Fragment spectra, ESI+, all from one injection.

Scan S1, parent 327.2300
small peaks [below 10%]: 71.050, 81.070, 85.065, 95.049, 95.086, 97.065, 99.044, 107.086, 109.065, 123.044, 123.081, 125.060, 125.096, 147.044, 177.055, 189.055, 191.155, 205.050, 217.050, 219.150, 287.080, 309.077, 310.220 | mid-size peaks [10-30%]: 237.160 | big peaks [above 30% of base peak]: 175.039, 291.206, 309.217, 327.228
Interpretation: Tentative composition C17H31N2O4+. Eluted at 2.3 min.
Peak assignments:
  71.050 C4H7O+
  81.070 C6H9+
  85.065 C5H9O+
  95.049 C6H7O+
  95.086 C7H11+
  97.065 C6H9O+
  99.044 C5H7O2+
  107.086 C8H11+
  109.065 C7H9O+
  123.044 C7H7O2+
  125.060 C7H9O2+
  147.044 C9H7O2+
  175.039 C10H7O3+
  177.055 C10H9O3+
  191.155 C12H19N2+
  237.160 C13H21N2O2+ (loss of C4H10O2)
  291.206 C17H27N2O2+ (loss of 2 H2O)
  309.217 C17H29N2O3+ (loss of H2O)
  327.228 C17H31N2O4+ (precursor)

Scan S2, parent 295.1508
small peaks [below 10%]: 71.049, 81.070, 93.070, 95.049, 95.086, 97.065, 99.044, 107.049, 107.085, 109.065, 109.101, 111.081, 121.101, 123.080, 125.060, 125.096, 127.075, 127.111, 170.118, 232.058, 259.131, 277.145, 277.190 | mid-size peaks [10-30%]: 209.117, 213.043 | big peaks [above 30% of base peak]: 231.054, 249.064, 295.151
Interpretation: Tentative composition C14H24NaO5+. This scan alone may not settle the call. Much of the strong signal is not assigned to this ion. Eluted at 2.3 min.

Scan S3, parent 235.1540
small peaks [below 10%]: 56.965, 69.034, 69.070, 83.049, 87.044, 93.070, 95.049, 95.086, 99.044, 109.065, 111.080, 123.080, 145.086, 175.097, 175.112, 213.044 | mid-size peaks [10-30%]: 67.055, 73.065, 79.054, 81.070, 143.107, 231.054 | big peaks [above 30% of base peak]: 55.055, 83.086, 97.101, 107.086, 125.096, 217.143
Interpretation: A weak lead: MG 8:0;O, C11H22O5, [M+H]+. Eluted at 2.3 min.
Peak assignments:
  55.055 C4H7+
  67.055 C5H7+
  69.034 C4H5O+
  69.070 C5H9+
  73.065 C4H9O+
  79.054 C6H7+
  81.070 C6H9+
  83.049 C5H7O+
  83.086 C6H11+
  87.044 C4H7O2+
  93.070 C7H9+
  95.049 C6H7O+
  95.086 C7H11+
  97.101 C7H13+
  99.044 C5H7O2+
  107.086 C8H11+
  109.065 C7H9O+
  111.080 C7H11O+
  143.107 C8H15O2+ (loss of C3H8O3)
  145.086 C7H13O3+ (loss of C4H10O2)
  175.097 C8H15O4+ (loss of C3H8O)
  217.143 C11H21O4+ (loss of H2O)

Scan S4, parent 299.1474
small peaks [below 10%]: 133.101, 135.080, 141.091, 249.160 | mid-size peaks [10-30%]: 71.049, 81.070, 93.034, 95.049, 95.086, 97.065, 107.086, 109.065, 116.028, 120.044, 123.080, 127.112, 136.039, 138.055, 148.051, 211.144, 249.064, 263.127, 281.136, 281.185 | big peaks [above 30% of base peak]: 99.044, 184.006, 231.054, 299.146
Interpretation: Neutral losses: H2O to 281.136, 2 H2O to 263.127. Fragments with one fitting formula: 107.086 C8H11+, 95.086 C7H11+, 81.070 C6H9+, 71.049 C4H7O+. Eluted at 2.3 min.

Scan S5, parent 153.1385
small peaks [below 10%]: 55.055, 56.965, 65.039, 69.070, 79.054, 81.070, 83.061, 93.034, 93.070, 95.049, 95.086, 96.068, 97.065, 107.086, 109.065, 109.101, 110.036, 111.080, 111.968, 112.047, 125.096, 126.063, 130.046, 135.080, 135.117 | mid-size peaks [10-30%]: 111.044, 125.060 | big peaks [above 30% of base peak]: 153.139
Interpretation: Tentative composition C9H17N2+. This ion alone may not settle the call. Eluted at 2.3 min.

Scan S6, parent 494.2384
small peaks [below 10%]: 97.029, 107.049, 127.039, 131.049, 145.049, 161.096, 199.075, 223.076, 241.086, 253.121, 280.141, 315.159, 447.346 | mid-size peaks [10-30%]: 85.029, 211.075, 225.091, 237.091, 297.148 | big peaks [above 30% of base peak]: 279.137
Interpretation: Likely formula C25H32O9 ([M+NH4]+, ion C25H36NO9+). Much of the strong signal is not assigned to this ion. Eluted at 2.3 min.

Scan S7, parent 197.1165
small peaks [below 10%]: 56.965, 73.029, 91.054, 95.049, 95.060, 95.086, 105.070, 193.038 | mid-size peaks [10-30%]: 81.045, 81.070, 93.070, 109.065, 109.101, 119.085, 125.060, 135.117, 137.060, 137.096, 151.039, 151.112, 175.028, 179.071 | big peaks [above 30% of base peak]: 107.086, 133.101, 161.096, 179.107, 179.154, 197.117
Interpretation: [M+H]+ of C11H16O3, probably Loliolide, CC1(C)CC(O)CC2(C)OC(=O)C=C12. Class: Benzofurans. Eluted at 2.3 min.
Peak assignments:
  73.029 C3H5O2+
  81.070 C6H9+
  91.054 C7H7+
  93.070 C7H9+
  95.049 C6H7O+
  95.086 C7H11+
  105.070 C8H9+ (loss of C3H8O3)
  107.086 C8H11+ (loss of C3H6O3)
  109.065 C7H9O+ (loss of C4H8O2)
  109.101 C8H13+ (loss of C3H4O3)
  119.085 C9H11+ (loss of C2H6O3)
  125.060 C7H9O2+ (loss of C4H8O)
  135.117 C10H15+ (loss of CH2O3)
  137.060 C8H9O2+ (loss of C3H8O)
  137.096 C9H13O+ (loss of C2H4O2)
  151.112 C10H15O+ (loss of CH2O2)
  161.096 C11H13O+ (loss of 2 H2O)
  179.107 C11H15O2+ (loss of H2O)
  197.117 C11H17O3+ (precursor)
Ranked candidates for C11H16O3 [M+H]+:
  Loliolide, CC1(C)CC(O)CC2(C)OC(=O)C=C12: 0.80
  not listed: 0.20

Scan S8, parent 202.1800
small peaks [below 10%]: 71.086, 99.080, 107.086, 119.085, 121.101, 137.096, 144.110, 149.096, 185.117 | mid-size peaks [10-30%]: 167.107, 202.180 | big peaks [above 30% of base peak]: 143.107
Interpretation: [M]+ of C11H24NO2, probably Hexanoylcholine, CCCCCC(=O)OCC[N+](C)(C)C. Class: Organonitrogen compounds. Eluted at 2.3 min.
Peak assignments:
  107.086 C8H11+ (loss of C3H13NO2)
  143.107 C8H15O2+ (loss of C3H9N)
  202.180 C11H24NO2+ (precursor)
Ranked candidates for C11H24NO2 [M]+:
  Hexanoylcholine, CCCCCC(=O)OCC[N+](C)(C)C: 0.72
  not listed: 0.28

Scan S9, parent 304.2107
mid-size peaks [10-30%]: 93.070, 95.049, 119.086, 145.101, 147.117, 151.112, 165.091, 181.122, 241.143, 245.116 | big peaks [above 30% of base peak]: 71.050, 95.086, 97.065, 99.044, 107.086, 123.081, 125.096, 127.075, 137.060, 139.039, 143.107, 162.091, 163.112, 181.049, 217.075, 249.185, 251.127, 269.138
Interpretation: Tentative composition C15H30NO5+. This scan alone may not settle the call. Eluted at 2.3 min.
Peak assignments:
  71.050 C4H7O+
  93.070 C7H9+
  95.049 C6H7O+
  95.086 C7H11+
  97.065 C6H9O+
  99.044 C5H7O2+
  107.086 C8H11+
  119.086 C9H11+
  127.075 C7H11O2+
  137.060 C8H9O2+
  139.039 C7H7O3+
  143.107 C8H15O2+
  145.101 C11H13+
  147.117 C11H15+
  151.112 C10H15O+
  162.091 C10H12NO+
  163.112 C11H15O+
  165.091 C10H13O2+
  241.143 C13H21O4+ (loss of C2H9NO)

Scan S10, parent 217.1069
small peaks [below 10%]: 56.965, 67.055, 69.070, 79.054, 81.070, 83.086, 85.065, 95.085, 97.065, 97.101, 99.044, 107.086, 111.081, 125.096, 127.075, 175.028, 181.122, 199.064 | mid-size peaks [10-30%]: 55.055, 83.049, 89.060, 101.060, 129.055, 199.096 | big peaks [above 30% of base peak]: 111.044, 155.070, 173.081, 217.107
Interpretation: [M+H]+ of C10H16O5; best candidate, uncertain: Lactone G (AA-DEG), O=C1CCCCC(=O)OCCOCCO1. Eluted at 2.4 min.
Peak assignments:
  55.055 C4H7+
  69.070 C5H9+
  83.049 C5H7O+
  83.086 C6H11+
  85.065 C5H9O+
  89.060 C4H9O2+
  97.065 C6H9O+
  97.101 C7H13+
  101.060 C5H9O2+
  107.086 C8H11+
  111.044 C6H7O2+
  111.081 C7H11O+
  127.075 C7H11O2+ (loss of C3H6O3)
  129.055 C6H9O3+ (loss of C4H8O2)
  155.070 C8H11O3+ (loss of C2H6O2)
  173.081 C8H13O4+ (loss of C2H4O)
  199.096 C10H15O4+ (loss of H2O)
  217.107 C10H17O5+ (precursor)
Ranked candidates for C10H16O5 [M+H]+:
  Lactone G (AA-DEG), O=C1CCCCC(=O)OCCOCCO1: 0.61
  not listed: 0.39

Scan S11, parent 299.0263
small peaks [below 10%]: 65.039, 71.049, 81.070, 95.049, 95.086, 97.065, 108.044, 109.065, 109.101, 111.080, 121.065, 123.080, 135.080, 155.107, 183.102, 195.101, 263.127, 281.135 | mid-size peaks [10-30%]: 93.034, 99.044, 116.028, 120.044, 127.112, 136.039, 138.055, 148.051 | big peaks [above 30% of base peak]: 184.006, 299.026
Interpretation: Likely formula C10H10N4O3S2 ([M+H]+, ion C10H11N4O3S2+). Class: Benzene and substituted derivatives. Eluted at 2.4 min.
Peak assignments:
  65.039 C5H5+
  71.049 C4H7O+
  81.070 C6H9+
  93.034 C6H5O+
  95.049 C6H7O+
  95.086 C7H11+
  97.065 C6H9O+
  99.044 C5H7O2+
  108.044 C6H6NO+
  109.065 C7H9O+
  111.080 C7H11O+
  116.028 C3H6N3S+
  120.044 C7H6NO+
  121.065 C8H9O+
  136.039 C7H6NO2+
  138.055 C7H8NO2+
  148.051 C7H6N3O+
  184.006 C7H6NO3S+
  299.026 C10H11N4O3S2+ (precursor)
Ranked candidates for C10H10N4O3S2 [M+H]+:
  Cc1nnc(NS(=O)(=O)c2ccc(NC=O)cc2)s1 (in silico): 0.15
  not listed: 0.85

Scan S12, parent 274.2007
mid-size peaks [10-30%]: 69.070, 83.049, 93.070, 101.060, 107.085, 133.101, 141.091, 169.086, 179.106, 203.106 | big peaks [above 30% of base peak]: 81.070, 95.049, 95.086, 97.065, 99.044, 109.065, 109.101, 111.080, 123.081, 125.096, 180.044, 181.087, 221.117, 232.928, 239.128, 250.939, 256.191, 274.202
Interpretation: Tentative composition C14H28NO4+. Eluted at 2.4 min.
Peak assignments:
  69.070 C5H9+
  81.070 C6H9+
  83.049 C5H7O+
  93.070 C7H9+
  95.049 C6H7O+
  95.086 C7H11+
  97.065 C6H9O+
  99.044 C5H7O2+
  101.060 C5H9O2+
  107.085 C8H11+
  109.065 C7H9O+
  109.101 C8H13+
  111.080 C7H11O+
  141.091 C8H13O2+
  179.106 C11H15O2+ (loss of C3H13NO2)
  256.191 C14H26NO3+ (loss of H2O)
  274.202 C14H28NO4+ (precursor)

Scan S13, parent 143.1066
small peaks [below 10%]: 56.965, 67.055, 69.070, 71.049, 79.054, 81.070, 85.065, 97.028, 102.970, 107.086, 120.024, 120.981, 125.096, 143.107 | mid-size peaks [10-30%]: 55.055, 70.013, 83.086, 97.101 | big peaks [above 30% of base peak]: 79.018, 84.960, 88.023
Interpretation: Likely formula C8H14O2 ([M+H]+, ion C8H15O2+). Much of the strong signal is not assigned to this ion. Eluted at 2.4 min.

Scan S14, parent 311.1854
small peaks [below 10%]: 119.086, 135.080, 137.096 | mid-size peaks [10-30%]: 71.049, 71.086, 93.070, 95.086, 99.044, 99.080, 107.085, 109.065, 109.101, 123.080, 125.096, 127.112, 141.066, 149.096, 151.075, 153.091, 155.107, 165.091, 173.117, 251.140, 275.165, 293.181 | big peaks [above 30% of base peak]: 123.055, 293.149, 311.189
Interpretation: Tentative composition C17H27O5+. This scan alone may not settle the call. Eluted at 2.4 min.
Peak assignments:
  71.049 C4H7O+
  71.086 C5H11+
  93.070 C7H9+
  95.086 C7H11+
  99.044 C5H7O2+
  99.080 C6H11O+
  107.085 C8H11+
  109.065 C7H9O+
  109.101 C8H13+
  119.086 C9H11+
  127.112 C8H15O+
  135.080 C9H11O+
  137.096 C9H13O+
  149.096 C10H13O+
  151.075 C9H11O2+
  153.091 C9H13O2+
  155.107 C9H15O2+
  165.091 C10H13O2+
  173.117 C9H17O3+
  275.165 C17H23O3+ (loss of 2 H2O)

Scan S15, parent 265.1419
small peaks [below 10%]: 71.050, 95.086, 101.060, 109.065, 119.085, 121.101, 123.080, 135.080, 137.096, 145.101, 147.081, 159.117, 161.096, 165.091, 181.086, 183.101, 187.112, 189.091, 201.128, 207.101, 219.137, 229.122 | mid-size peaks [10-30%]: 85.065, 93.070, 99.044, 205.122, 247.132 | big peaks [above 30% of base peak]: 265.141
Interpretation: Neutral losses: H2O to 247.132, CH2O2 to 219.137, C6H10O4 to 119.085. Tentative formulas, best first: C15H21O4+, score 0.87. Assuming C15H21O4+: fragment formulas: 247.132 C15H19O3+, 229.122 C15H17O2+, 219.137 C14H19O2+, 207.101 C12H15O3+, 205.122 C13H17O2+, 201.128 C14H17O+, 189.091 C12H13O2+, 187.112 C13H15O+, 183.101 C10H15O3+, 181.086 C10H13O3+, 165.091 C10H13O2+, 161.096 C11H13O+, 159.117 C12H15+, 147.081 C10H11O+, 145.101 C11H13+, 137.096 C9H13O+, 135.080 C9H11O+, 119.085 C9H11+, 109.065 C7H9O+, 101.060 C5H9O2+, 99.044 C5H7O2+, 95.086 C7H11+, 93.070 C7H9+, 85.065 C5H9O+, 71.050 C4H7O+. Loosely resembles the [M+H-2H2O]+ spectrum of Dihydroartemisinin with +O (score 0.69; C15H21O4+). Eluted at 2.4 min.

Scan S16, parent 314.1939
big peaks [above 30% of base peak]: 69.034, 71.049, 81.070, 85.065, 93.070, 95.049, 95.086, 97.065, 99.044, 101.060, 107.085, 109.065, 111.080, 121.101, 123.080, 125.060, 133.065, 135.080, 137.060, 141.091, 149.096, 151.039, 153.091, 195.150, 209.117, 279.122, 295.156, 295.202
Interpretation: Tentative composition C16H28NO5+. This scan alone may not settle the call. Eluted at 2.4 min.
Peak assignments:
  69.034 C4H5O+
  71.049 C4H7O+
  81.070 C6H9+
  85.065 C5H9O+
  93.070 C7H9+
  95.049 C6H7O+
  95.086 C7H11+
  97.065 C6H9O+
  99.044 C5H7O2+
  101.060 C5H9O2+
  107.085 C8H11+
  109.065 C7H9O+
  111.080 C7H11O+
  125.060 C7H9O2+
  133.065 C9H9O+
  135.080 C9H11O+
  137.060 C8H9O2+
  141.091 C8H13O2+
  149.096 C10H13O+
  151.039 C8H7O3+
  153.091 C9H13O2+
  209.117 C12H17O3+

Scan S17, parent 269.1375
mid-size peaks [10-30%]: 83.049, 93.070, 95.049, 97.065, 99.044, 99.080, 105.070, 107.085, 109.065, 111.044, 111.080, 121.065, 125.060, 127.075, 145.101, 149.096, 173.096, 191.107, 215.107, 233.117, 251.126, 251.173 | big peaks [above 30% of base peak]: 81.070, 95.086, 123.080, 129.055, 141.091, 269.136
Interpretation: Likely formula C14H20O5 ([M+H]+, ion C14H21O5+). Eluted at 2.4 min.
Peak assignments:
  81.070 C6H9+
  83.049 C5H7O+
  93.070 C7H9+
  95.049 C6H7O+
  95.086 C7H11+
  97.065 C6H9O+
  99.044 C5H7O2+
  99.080 C6H11O+
  105.070 C8H9+
  107.085 C8H11+
  109.065 C7H9O+
  111.044 C6H7O2+
  111.080 C7H11O+
  121.065 C8H9O+
  125.060 C7H9O2+
  127.075 C7H11O2+
  129.055 C6H9O3+
  141.091 C8H13O2+
  145.101 C11H13+
  149.096 C10H13O+
  173.096 C12H13O+ (loss of C2H8O4)
  191.107 C12H15O2+ (loss of C2H6O3)
  215.107 C14H15O2+ (loss of 3 H2O)
  233.117 C14H17O3+ (loss of 2 H2O)
  269.136 C14H21O5+ (precursor)
Ranked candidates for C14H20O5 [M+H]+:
  CC1(C2CCC(C3(C)CCC(=O)O3)O2)CCC(=O)O1: 0.12
  not listed: 0.88

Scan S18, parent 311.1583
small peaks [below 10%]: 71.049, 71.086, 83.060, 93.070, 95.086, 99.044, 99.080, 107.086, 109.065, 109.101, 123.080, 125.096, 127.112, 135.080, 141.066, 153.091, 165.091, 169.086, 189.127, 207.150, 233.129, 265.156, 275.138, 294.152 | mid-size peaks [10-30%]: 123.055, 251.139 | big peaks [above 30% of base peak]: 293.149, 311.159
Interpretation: Neutral losses: H2O to 293.149, C2H4O2 to 251.139. Tentative formulas, best first: C15H23N2O5+, score 0.80. Top candidate: [M+H]+ of C15H22N2O5. Assuming C15H23N2O5+: fragments: 293.149 C15H21N2O4+, 275.138 C15H19N2O3+, 251.139 C13H19N2O3+, 233.129 C13H17N2O2+, 141.066 C6H9N2O2+, 123.055 C6H7N2O+, 99.080 C6H11O+, 83.060 C4H7N2+, 71.086 C5H11+. Eluted at 2.4 min.

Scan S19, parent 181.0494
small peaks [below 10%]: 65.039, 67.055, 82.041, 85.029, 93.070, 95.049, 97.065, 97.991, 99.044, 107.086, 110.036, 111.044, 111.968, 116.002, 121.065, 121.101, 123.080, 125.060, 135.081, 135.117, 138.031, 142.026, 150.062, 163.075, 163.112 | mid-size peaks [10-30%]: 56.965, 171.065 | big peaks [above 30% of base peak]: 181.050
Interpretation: [M+H-H2O]+ of C9H10O5; best candidate, uncertain: Syringic acid, COc1cc(C(=O)O)cc(OC)c1O. Eluted at 2.5 min.

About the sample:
Organism or sample type: Homo sapiens
MS platform: Q Exactive
Preparation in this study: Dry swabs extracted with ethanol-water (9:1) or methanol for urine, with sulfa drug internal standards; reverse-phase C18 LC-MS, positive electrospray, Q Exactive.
Clinical group: healthy
Material: anal region
Method: C18 positive ESI, Q Exactive
Extract: ethanol-water (9:1)
Title: Amerindians UrbanizationGradient
Keywords: feces, urine, skin, urban
